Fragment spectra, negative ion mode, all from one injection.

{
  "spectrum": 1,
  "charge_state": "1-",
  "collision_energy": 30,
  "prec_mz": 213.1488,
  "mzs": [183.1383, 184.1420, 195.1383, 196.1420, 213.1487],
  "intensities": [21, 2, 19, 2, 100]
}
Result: Ion C12H21O3-, likely [M-H]- of C12H22O3; structure open. It comes off at 3.8 min.
Assigned peaks: 183.1383 C11H19O2- (loss of CH2O); 195.1383 C12H19O2- (loss of H2O); 213.1487 C12H21O3- (precursor)

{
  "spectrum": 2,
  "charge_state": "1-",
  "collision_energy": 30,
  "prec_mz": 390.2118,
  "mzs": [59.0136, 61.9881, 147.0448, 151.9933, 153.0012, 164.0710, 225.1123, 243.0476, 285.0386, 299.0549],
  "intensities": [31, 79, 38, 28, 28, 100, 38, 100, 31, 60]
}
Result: By mass alone: 59.0136 C2H3O2-. No formula scored well. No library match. It comes off at 3.8 min.

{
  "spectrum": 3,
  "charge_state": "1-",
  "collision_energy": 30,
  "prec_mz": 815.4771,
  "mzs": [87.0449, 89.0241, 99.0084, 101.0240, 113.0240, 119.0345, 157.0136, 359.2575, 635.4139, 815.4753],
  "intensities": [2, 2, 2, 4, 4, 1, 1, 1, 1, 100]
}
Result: Tentative composition C42H71O15-. It comes off at 3.8 min.
Assigned peaks: 87.0449 C4H7O2-; 89.0241 C3H5O3-; 99.0084 C4H3O3-; 101.0240 C4H5O3-; 113.0240 C5H5O3-; 119.0345 C4H7O4-; 157.0136 C6H5O5-; 359.2575 C23H35O3-; 635.4139 C36H59O9- (loss of C6H12O6); 815.4753 C42H71O15- (precursor)

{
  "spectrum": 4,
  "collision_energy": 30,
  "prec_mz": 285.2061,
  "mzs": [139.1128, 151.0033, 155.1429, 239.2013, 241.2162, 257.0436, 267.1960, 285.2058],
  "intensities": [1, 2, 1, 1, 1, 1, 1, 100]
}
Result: Ion formula C16H29O4-; adduct and structure open. The spectrum may be mixed. It comes off at 3.8 min.
Assigned peaks: 139.1128 C9H15O- (loss of C7H14O3); 155.1429 C10H19O- (loss of C6H10O3); 239.2013 C15H27O2- (loss of CH2O2); 241.2162 C15H29O2- (loss of CO2); 267.1960 C16H27O3- (loss of H2O); 285.2058 C16H29O4- (precursor)

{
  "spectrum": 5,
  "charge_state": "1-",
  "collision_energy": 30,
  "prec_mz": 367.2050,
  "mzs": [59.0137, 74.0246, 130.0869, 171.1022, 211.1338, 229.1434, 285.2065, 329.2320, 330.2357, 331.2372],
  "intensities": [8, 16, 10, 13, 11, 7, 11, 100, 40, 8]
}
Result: By mass alone: 171.1022 C9H15O3-, 130.0869 C6H12NO2-, 74.0246 C2H4NO2-, 59.0137 C2H3O2-. No formula scored well. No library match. It comes off at 3.8 min.

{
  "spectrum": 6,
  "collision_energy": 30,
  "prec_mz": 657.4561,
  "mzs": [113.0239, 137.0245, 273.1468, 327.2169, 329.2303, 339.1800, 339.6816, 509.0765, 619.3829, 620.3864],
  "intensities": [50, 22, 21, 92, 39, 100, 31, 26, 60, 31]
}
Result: Tentative composition C36H65O10-. It comes off at 3.9 min.
Assigned peaks: 113.0239 C5H5O3-; 137.0245 C7H5O3-; 327.2169 C18H31O5-; 339.1800 C18H27O6-

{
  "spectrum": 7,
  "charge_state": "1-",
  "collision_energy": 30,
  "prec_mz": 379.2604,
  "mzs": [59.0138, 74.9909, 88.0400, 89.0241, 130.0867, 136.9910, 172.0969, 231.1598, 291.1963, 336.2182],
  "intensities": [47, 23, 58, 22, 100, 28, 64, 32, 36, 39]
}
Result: By mass alone: 172.0969 C8H14NO3-, 130.0867 C6H12NO2-, 89.0241 C3H5O3-, 88.0400 C3H6NO2-, 59.0138 C2H3O2-. No formula scored well. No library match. It comes off at 3.9 min.

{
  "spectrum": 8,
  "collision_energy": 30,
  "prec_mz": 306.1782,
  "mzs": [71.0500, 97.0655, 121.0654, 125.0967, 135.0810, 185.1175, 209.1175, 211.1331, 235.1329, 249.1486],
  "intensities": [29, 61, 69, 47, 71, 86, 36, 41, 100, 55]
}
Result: Ion C18H25O4-, likely [M-H]- of C18H26O4; structure open. What was isolated is the M+1 isotope of that ion. It comes off at 3.9 min.

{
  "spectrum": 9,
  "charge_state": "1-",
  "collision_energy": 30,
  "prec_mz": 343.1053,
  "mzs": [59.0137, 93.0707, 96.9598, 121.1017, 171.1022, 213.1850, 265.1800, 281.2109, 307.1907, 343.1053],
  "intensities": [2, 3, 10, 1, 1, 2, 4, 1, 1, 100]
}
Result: By mass alone: 171.1022 C9H15O3-, 121.1017 C9H13-, 93.0707 C7H9-, 59.0137 C2H3O2-. No formula scored well. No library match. The spectrum may be mixed. It comes off at 3.9 min.

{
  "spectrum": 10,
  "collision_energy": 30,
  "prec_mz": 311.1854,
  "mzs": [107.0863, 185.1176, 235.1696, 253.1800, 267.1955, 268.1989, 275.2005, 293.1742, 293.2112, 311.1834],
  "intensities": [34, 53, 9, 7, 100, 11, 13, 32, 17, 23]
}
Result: Tentative composition C17H27O5-. The spectrum may be mixed. It comes off at 4.0 min.
Assigned peaks: 107.0863 C8H11-; 185.1176 C10H17O3- (loss of C7H10O2); 235.1696 C15H23O2- (loss of C2H4O3); 253.1800 C15H25O3- (loss of C2H2O2); 267.1955 C16H27O3- (loss of CO2); 293.1742 C17H25O4- (loss of H2O); 311.1834 C17H27O5- (precursor)

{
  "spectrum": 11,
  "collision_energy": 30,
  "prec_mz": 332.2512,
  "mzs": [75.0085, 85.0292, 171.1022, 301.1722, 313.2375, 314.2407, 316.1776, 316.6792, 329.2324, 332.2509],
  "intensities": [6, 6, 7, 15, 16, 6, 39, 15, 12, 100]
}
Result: Ion formula C18H35O5-; adduct and structure open. What was isolated is the M+1 isotope of that ion. The spectrum may be mixed. It comes off at 4.0 min.

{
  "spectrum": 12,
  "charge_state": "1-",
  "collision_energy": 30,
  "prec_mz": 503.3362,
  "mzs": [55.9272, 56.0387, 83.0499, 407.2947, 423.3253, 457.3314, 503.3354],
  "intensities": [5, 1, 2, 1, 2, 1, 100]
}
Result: Ion formula C30H47O6-; adduct and structure open. It comes off at 4.0 min.
Assigned peaks: 83.0499 C5H7O-; 407.2947 C28H39O2- (loss of C2H8O4); 423.3253 C29H43O2- (loss of CH4O4); 457.3314 C29H45O4- (loss of CH2O2); 503.3354 C30H47O6- (precursor)

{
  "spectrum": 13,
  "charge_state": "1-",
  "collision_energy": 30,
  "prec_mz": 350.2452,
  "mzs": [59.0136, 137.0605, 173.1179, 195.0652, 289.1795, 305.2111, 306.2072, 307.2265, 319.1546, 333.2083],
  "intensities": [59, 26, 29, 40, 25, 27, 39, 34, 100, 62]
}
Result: By mass alone: 173.1179 C9H17O3-, 137.0605 C8H9O2-, 59.0136 C2H3O2-. No formula scored well. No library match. It comes off at 4.0 min.

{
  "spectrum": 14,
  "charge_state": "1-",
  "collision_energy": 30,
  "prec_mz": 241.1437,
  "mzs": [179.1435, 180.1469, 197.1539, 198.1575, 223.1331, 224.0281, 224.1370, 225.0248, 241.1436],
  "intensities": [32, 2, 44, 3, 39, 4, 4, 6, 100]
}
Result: Tentatively the lipid FA 13:2;O2 (C13H22O4, [M-H]-). It comes off at 4.0 min.
Assigned peaks: 179.1435 C12H19O- (loss of CH2O3); 197.1539 C12H21O2- (loss of CO2); 223.1331 C13H19O3- (loss of H2O); 241.1436 C13H21O4- (precursor)

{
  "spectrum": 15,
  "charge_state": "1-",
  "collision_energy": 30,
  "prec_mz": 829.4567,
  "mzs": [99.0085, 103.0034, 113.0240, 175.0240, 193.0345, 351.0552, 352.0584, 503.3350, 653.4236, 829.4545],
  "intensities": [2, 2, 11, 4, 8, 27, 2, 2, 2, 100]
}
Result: Tentative composition C42H69O16-. It comes off at 4.0 min.
Assigned peaks: 99.0085 C4H3O3-; 103.0034 C3H3O4-; 113.0240 C5H5O3-; 175.0240 C6H7O6-; 193.0345 C6H9O7-; 351.0552 C12H15O12-; 503.3350 C30H47O6-; 653.4236 C36H61O10- (loss of C6H8O6); 829.4545 C42H69O16- (precursor)

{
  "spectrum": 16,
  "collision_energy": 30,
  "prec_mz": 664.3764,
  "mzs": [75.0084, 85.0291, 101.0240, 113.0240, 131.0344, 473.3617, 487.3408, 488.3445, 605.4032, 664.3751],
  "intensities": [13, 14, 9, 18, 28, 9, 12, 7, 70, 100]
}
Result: Ion C36H55O11-, likely [M-H]- of C36H56O11; structure open. What was isolated is the M+1 isotope of that ion. It comes off at 4.0 min.

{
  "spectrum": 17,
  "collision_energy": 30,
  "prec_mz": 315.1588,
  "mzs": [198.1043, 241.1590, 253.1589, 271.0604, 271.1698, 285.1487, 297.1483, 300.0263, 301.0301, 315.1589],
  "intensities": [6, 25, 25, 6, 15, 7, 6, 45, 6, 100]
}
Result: Ion formula C19H23O4-; adduct and structure open. It comes off at 4.0 min.
Assigned peaks: 198.1043 C14H14O-•; 241.1590 C17H21O- (loss of C2H2O3); 253.1589 C18H21O- (loss of CH2O3); 271.1698 C18H23O2- (loss of CO2); 285.1487 C18H21O3- (loss of CH2O); 297.1483 C19H21O3- (loss of H2O); 315.1589 C19H23O4- (precursor)

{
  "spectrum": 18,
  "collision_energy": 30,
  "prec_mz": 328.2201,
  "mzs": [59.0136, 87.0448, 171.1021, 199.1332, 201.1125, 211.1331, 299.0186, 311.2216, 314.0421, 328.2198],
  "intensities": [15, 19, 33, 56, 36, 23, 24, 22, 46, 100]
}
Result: Tentatively the lipid FA 18:2;O3 (C18H32O5, [M-H]-). What was isolated is the M+1 isotope of that ion. It comes off at 4.0 min.

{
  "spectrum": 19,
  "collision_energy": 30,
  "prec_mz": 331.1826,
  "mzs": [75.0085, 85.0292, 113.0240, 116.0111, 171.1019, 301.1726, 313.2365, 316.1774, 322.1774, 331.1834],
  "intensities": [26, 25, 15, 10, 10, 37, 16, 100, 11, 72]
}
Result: Reads as multiply charged ion. Another ion of the same compound would help confirm this. The spectrum may be mixed. It comes off at 4.0 min.

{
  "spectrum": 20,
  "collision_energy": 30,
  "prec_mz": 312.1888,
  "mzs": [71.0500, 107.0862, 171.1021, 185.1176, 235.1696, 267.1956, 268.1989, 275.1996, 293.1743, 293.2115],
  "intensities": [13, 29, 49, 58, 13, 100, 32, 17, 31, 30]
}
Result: By mass alone: 171.1021 C9H15O3-, 107.0862 C8H11-, 71.0500 C4H7O-. No formula scored well. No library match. The spectrum may be mixed. It comes off at 4.0 min.

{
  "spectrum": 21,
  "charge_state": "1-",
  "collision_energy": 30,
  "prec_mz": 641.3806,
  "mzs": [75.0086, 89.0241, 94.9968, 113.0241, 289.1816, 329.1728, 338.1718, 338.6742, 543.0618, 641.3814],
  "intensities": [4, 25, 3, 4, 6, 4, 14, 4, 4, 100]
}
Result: By mass alone: 113.0241 C5H5O3-, 89.0241 C3H5O3-, 75.0086 C2H3O3-. No formula scored well. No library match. It comes off at 4.0 min.

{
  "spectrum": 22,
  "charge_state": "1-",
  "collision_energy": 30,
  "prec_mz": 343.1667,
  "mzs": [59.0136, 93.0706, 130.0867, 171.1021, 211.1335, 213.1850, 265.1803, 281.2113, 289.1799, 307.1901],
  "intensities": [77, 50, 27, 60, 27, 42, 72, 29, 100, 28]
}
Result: Tentative composition C18H28ClO4-. It comes off at 4.0 min.
Assigned peaks: 59.0136 C2H3O2-; 93.0706 C7H9-; 171.1021 C9H15O3- (loss of C9H13ClO); 211.1335 C12H19O3- (loss of C6H9ClO); 213.1850 C13H25O2- (loss of C5H3ClO2); 265.1803 C16H25O3- (loss of C2H3ClO); 289.1799 C18H25O3- (loss of H3ClO); 307.1901 C18H27O4- (loss of HCl)

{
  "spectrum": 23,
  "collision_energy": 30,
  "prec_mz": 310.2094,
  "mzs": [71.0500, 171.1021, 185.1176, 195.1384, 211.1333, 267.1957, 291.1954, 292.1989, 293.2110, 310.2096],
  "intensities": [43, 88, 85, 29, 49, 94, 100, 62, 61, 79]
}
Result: Ion C18H29O4-, likely [M-H]- of C18H30O4; structure open. What was isolated is the M+1 isotope of that ion. It comes off at 4.0 min.

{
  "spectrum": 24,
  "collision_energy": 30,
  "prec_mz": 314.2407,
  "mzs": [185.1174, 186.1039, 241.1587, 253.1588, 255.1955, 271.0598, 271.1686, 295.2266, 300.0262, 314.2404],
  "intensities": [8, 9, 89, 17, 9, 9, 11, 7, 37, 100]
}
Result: Ion formula C18H33O4-; adduct and structure open. What was isolated is the M+1 isotope of that ion. It comes off at 4.0 min.

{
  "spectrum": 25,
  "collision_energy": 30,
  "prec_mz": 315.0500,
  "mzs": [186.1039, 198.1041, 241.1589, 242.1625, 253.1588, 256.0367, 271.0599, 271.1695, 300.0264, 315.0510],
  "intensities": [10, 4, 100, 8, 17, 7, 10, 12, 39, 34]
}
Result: Ion formula C16H11O7-; adduct and structure open. The spectrum may be mixed. It comes off at 4.0 min.

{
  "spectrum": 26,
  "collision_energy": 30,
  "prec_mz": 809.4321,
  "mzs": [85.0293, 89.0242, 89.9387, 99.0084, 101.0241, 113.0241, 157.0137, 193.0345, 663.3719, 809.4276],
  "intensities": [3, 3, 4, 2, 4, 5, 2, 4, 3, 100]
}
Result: Ion C42H65O15-, likely [M-H]- of C42H66O15; structure open. It comes off at 4.1 min.
Chance of each structure for C42H66O15 [M-H]-: Azukisaponin III, CC1(C(=O)O)CCC2(C)CCC3(C)C(=CCC4C5(C)CCC(OC6OC(C(=O)O)C(O)C(O)C6OC6OC(CO)C(O)C(O)C6O)C(C)(CO)C5CCC43C)C2C1: 0.08; Spinasaponin B, CC1(C)CCC2(C(=O)O)CCC3(C)C(=CCC4C5(C)CCC(OC6OC(C(=O)O)C(O)C(OC7OC(CO)C(O)C(O)C7O)C6O)C(C)(CO)C5CCC43C)C2C1: 0.05; CC1(C)CCC2(C(=O)O)CCC3(C)C(=CCC4C5(C)CCC(OC6OC(C(=O)O)C(O)C(O)C6OC6OC(CO)C(O)C(O)C6O)C(C)(CO)C5CCC43C)C2C1: 0.04; none of these: 0.83
Assigned peaks: 85.0293 C4H5O2-; 89.0242 C3H5O3-; 99.0084 C4H3O3-; 101.0241 C4H5O3-; 113.0241 C5H5O3-; 157.0137 C6H5O5-; 193.0345 C6H9O7-; 663.3719 C36H55O11- (loss of C6H10O4); 809.4276 C42H65O15- (precursor)

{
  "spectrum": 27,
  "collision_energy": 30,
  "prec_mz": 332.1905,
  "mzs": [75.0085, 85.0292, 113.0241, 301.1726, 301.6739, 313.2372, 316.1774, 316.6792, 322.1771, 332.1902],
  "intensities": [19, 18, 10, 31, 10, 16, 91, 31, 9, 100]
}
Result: By mass alone: 113.0241 C5H5O3-, 85.0292 C4H5O2-, 75.0085 C2H3O3-. No formula scored well. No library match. It comes off at 4.1 min.

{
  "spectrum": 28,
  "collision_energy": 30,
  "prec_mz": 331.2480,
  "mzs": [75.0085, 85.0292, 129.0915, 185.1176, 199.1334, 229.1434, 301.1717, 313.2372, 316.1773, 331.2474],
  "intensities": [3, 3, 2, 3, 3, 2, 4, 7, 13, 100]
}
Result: Ion C18H35O5-, likely [M-H]- of C18H36O5; structure open. It comes off at 4.1 min.
Assigned peaks: 75.0085 C2H3O3-; 85.0292 C4H5O2-; 129.0915 C7H13O2-; 185.1176 C10H17O3- (loss of C8H18O2); 199.1334 C11H19O3- (loss of C7H16O2); 229.1434 C12H21O4- (loss of C6H14O); 313.2372 C18H33O4- (loss of H2O); 331.2474 C18H35O5- (precursor)

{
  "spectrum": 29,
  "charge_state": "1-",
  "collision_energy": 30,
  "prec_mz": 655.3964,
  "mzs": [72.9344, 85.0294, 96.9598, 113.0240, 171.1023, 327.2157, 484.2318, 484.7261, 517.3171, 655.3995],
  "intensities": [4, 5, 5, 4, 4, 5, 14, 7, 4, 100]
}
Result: By mass alone: 171.1023 C9H15O3-, 113.0240 C5H5O3-, 85.0294 C4H5O2-. No formula scored well. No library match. It comes off at 4.1 min.

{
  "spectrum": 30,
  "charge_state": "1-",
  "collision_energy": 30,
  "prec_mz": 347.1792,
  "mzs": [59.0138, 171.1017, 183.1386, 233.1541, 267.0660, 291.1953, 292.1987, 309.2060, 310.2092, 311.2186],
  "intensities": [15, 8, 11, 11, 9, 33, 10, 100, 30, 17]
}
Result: By mass alone: 59.0138 C2H3O2-. No formula scored well. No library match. It comes off at 4.1 min.

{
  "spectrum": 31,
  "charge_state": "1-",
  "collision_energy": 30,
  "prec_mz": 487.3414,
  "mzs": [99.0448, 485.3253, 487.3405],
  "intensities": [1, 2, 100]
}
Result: Ion formula C30H47O5-; adduct and structure open. A better scan would help confirm this. It comes off at 4.1 min.

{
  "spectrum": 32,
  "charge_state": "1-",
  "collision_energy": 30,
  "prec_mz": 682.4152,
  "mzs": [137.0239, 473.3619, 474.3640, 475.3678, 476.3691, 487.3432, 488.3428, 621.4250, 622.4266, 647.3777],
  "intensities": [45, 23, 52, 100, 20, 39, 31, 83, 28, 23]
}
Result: Losses from the precursor: H2O + NH3 to 647.3777. No formula scored well. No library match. It comes off at 4.1 min.

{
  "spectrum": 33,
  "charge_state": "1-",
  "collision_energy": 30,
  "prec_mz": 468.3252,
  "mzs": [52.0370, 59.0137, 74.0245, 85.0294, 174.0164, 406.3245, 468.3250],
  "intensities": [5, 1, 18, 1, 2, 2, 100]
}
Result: By mass alone: 85.0294 C4H5O2-, 74.0245 C2H4NO2-, 59.0137 C2H3O2-. Candidate ion formulas, none certain: C25H46N3O3S- (score 0.16, explains 79%). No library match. It comes off at 4.1 min.

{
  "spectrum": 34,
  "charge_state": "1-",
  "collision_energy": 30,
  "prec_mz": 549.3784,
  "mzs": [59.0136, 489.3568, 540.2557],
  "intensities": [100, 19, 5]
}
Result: Tentative composition C32H53O7-. Another ion of the same compound would help confirm this. It comes off at 4.1 min.
Assigned peaks: 59.0136 C2H3O2-; 489.3568 C30H49O5- (loss of C2H4O2)

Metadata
Species: Medicago sativa (alfalfa silage)
Mass spectrometer: Thermo Orbitrap Exploris 120
Preparation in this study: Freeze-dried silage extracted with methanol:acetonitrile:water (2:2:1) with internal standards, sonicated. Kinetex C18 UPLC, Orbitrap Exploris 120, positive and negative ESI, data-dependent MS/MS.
Method: negative mode
Material: alfalfa silage
Treatment: no inoculation (water spray control)
Sample metadata: factor: No inoculation; chromatography: Reversed phase; Phenomenex Kinetex HILIC (50 x 2.1 mm, 2.6 μm)
Data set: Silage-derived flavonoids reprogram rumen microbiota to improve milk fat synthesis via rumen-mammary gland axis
